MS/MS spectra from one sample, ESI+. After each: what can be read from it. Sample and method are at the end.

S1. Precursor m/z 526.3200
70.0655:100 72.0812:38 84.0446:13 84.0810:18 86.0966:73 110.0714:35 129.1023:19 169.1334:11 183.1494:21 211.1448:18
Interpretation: By mass alone: 110.0714 C5H8N3+, 86.0966 C5H12N+, 84.0810 C5H10N+, 84.0446 C4H6NO+, 72.0812 C4H10N+, 70.0655 C4H8N+. Often a marker: 110.0714 (histidine immonium), 86.0966 (leucine or isoleucine immonium), 84.0810 (lysine or pipecolate immonium); isomers are possible. It comes off at 2.5 min.

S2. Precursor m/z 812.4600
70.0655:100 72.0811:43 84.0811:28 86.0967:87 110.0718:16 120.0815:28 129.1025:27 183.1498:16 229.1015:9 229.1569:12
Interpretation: By mass alone: 120.0815 C8H10N+, 110.0718 C5H8N3+, 86.0967 C5H12N+, 84.0811 C5H10N+, 72.0811 C4H10N+, 70.0655 C4H8N+. Often a marker: 120.0815 (phenylalanine immonium), 110.0718 (histidine immonium), 86.0967 (leucine or isoleucine immonium); isomers are possible. It comes off at 3.9 min.

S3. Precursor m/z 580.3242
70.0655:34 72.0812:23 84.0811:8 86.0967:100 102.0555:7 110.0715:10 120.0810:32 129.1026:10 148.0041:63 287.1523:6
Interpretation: By mass alone: 120.0810 C8H10N+, 110.0715 C5H8N3+, 102.0555 C4H8NO2+, 86.0967 C5H12N+, 84.0811 C5H10N+, 72.0812 C4H10N+, 70.0655 C4H8N+. Often a marker: 120.0810 (phenylalanine immonium), 86.0967 (leucine or isoleucine immonium), 70.0655 (proline immonium); isomers are possible. It comes off at 4.5 min.

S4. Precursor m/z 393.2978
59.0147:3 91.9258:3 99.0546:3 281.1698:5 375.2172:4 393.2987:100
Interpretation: Composition C22H42NaO4+; not identified further. Another ion of the same compound would help confirm this. It comes off at 4.5 min.

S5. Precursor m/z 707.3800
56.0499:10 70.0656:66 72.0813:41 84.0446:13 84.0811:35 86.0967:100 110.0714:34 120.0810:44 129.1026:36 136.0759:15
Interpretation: By mass alone: 136.0759 C8H10NO+, 120.0810 C8H10N+, 110.0714 C5H8N3+, 86.0967 C5H12N+, 84.0811 C5H10N+, 84.0446 C4H6NO+, 72.0813 C4H10N+, 70.0656 C4H8N+. Often a marker: 120.0810 (phenylalanine immonium), 110.0714 (histidine immonium), 86.0967 (leucine or isoleucine immonium); isomers are possible. It comes off at 4.6 min.

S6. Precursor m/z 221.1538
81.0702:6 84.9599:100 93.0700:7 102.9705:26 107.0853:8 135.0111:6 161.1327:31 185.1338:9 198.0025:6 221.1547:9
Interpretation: Losses from the precursor: C2H4O2 to 161.1327. Composition C14H21O2+; not identified further. A better scan would help confirm this. Some main peaks are unassigned, so the spectrum may be mixed. It comes off at 5.1 min.

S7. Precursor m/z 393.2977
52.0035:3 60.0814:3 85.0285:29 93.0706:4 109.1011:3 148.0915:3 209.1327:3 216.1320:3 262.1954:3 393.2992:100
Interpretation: [M+Na]+ of C22H42O4, probably Di(2-ethylhexyl) adipate, CCCCC(CC)COC(=O)CCCCC(=O)OCC(CC)CCCC. Another ion of the same compound would help confirm this. (p = 0.81). It comes off at 5.6 min.

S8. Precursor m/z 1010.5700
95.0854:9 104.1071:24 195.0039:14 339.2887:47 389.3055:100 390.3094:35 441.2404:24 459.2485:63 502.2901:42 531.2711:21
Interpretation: By mass alone: 104.1071 C5H14NO+, 95.0854 C7H11+. Often a marker: 104.1071 (choline); isomers are possible. It comes off at 6.4 min.

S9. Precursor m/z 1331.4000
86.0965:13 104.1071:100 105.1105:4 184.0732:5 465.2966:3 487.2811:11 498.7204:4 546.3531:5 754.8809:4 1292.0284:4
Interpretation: By mass alone: 104.1071 C5H14NO+, 86.0965 C5H12N+. Often a marker: 104.1071 (choline); isomers are possible. It comes off at 6.9 min.

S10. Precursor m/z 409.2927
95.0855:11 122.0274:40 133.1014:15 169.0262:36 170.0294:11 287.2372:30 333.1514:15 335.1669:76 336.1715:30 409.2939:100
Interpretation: By mass alone: 133.1014 C10H13+, 95.0855 C7H11+. It comes off at 7.4 min.

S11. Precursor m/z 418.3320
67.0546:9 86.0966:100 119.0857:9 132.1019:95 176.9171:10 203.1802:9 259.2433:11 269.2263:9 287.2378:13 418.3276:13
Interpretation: Likely formula C26H43NO3 ([M+H]+, ion C26H44NO3+). Likely class: Carboxylic acids and derivatives. (p = 0.81). It comes off at 7.9 min.

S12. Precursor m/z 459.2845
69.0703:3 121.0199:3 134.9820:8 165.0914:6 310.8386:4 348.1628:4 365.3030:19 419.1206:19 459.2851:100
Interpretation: Likely formula C22H45O6P ([M+Na]+, ion C22H45NaO6P+). Another ion of the same compound would help confirm this. (p = 0.76). It comes off at 7.9 min.

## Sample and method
Species: Mus musculus
MS platform: Q Exactive
Sample: method: reverse phase C18, positive ESI, Q Exactive; material: jejunum; extract: methanol-water (1:1)
Title: ABX 3D Mouse Plates 1-16
Tags: 3DMouse
MassIVE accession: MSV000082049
